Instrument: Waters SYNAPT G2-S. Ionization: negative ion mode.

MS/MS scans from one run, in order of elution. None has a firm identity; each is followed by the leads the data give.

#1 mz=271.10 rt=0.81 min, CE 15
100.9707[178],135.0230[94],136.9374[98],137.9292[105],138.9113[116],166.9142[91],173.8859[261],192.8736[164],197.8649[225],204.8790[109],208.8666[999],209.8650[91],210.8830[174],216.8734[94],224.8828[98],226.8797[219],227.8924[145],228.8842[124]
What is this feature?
Not annotated.

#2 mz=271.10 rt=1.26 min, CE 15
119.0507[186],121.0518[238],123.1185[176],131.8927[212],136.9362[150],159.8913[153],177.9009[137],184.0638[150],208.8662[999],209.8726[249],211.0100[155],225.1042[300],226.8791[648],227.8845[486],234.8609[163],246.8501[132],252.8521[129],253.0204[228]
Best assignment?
Small ions: 123.1185 C9H15-.

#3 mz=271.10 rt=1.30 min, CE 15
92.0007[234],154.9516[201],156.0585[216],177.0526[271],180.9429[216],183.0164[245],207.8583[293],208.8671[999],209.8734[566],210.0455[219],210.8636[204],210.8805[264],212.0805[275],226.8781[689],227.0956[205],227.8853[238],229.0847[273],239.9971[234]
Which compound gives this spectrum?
No confident match or formula.

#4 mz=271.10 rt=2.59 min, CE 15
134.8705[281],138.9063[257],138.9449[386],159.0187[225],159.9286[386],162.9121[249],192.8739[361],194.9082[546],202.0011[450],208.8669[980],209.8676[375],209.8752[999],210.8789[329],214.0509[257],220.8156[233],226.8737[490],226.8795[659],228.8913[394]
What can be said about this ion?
No confident match or formula.

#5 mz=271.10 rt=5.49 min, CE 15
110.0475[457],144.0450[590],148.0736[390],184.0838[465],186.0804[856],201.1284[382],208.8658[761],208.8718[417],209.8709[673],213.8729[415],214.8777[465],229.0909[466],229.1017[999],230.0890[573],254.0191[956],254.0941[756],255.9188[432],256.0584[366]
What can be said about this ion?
Unknown.

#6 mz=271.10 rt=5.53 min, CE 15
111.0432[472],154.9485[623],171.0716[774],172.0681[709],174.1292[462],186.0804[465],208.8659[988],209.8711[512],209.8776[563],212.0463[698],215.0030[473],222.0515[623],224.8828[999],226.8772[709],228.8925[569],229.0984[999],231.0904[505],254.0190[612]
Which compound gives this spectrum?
No confident match or formula.

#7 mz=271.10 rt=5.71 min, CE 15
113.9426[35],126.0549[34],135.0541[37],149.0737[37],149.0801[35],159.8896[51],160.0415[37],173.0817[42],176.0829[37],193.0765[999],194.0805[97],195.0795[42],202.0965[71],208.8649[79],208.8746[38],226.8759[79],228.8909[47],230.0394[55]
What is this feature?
No annotation.

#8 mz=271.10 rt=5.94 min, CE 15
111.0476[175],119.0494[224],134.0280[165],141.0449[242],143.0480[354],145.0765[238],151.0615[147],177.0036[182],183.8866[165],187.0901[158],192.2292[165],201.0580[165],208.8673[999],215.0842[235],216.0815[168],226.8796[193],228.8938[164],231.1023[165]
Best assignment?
Small ions: 145.0765 C9H9N2-, 141.0449 C9H5N2-.

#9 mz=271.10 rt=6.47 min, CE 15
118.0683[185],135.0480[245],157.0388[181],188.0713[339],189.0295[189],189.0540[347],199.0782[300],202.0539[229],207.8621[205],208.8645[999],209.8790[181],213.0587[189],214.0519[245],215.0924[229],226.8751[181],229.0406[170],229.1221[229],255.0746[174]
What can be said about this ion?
Unassigned.

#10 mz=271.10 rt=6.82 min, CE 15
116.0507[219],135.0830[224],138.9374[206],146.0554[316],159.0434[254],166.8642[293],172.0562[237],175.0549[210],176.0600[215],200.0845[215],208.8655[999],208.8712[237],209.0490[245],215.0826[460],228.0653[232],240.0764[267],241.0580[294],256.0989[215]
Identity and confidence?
Small ions: 116.0507 C8H6N-.

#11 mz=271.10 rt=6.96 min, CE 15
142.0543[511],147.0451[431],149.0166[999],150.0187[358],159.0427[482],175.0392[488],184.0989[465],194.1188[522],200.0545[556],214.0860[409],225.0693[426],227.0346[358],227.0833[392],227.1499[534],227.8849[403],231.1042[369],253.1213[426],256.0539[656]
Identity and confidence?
No annotation.

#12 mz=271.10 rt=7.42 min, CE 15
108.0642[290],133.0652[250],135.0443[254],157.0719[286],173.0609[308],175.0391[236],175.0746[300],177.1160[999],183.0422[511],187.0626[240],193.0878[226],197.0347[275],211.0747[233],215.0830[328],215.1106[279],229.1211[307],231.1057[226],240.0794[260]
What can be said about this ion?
Unknown.

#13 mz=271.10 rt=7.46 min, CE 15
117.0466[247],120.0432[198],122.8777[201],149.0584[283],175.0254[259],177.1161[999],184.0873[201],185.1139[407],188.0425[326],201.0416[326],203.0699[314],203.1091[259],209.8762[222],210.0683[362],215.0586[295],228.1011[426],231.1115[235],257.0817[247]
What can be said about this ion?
Unknown.

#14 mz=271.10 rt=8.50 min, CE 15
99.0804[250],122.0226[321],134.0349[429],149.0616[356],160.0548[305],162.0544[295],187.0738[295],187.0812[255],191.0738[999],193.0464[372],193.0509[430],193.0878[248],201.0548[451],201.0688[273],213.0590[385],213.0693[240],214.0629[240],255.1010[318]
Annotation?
Unassigned.

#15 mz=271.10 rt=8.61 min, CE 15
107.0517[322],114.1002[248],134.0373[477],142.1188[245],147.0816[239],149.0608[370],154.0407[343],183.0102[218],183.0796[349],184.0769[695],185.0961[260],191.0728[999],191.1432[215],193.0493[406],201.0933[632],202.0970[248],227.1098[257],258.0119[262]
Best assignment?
Unassigned.

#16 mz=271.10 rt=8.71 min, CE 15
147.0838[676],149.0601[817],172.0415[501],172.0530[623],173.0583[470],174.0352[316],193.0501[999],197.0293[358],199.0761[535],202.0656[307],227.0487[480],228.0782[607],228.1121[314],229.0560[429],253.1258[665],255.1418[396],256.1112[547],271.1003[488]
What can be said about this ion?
No annotation.

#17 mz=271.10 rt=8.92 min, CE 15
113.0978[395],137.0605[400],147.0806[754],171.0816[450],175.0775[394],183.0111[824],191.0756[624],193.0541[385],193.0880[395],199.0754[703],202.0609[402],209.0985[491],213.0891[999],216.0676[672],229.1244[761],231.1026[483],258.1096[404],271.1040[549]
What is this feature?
Small ions: 113.0978 C7H13O-.

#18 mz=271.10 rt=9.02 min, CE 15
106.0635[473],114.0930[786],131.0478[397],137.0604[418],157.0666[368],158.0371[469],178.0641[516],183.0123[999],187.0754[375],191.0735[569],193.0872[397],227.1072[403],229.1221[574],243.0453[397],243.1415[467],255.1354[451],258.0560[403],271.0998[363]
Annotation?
Not annotated.

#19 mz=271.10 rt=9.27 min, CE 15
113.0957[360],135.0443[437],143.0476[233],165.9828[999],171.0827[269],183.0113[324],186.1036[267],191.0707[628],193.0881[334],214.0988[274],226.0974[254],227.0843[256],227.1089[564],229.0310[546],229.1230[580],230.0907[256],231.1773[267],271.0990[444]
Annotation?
No confident match or formula.

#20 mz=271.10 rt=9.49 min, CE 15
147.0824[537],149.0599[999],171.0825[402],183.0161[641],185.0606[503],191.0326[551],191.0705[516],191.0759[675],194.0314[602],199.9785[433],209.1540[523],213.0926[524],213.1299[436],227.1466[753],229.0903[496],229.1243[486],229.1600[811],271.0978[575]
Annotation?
Unknown.

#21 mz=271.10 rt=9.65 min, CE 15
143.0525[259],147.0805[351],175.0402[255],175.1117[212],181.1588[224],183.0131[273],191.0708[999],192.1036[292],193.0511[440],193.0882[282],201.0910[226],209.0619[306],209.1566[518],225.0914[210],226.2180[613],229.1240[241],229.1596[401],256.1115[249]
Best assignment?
No annotation.

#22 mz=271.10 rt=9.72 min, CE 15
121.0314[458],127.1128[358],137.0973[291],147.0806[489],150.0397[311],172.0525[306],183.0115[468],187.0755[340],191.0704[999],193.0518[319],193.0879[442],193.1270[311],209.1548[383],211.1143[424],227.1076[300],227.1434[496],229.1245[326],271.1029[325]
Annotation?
Small ions: 137.0973 C9H13O-, 127.1128 C8H15O-.

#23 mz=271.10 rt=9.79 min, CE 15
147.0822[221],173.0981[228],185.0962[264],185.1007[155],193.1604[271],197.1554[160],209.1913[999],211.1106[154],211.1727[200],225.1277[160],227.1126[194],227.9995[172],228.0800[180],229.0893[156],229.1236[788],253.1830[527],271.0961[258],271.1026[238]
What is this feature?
Unassigned.

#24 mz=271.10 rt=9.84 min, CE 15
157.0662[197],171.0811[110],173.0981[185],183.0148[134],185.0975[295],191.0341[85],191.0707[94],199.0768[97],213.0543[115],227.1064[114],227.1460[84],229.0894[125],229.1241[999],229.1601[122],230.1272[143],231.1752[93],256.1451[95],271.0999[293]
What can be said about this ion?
No confident match or formula.

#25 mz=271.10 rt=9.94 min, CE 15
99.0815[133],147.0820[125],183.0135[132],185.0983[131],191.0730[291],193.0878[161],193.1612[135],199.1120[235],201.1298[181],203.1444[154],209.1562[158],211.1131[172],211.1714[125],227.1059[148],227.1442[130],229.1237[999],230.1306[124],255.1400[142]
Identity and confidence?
Small ions: 99.0815 C6H11O-.
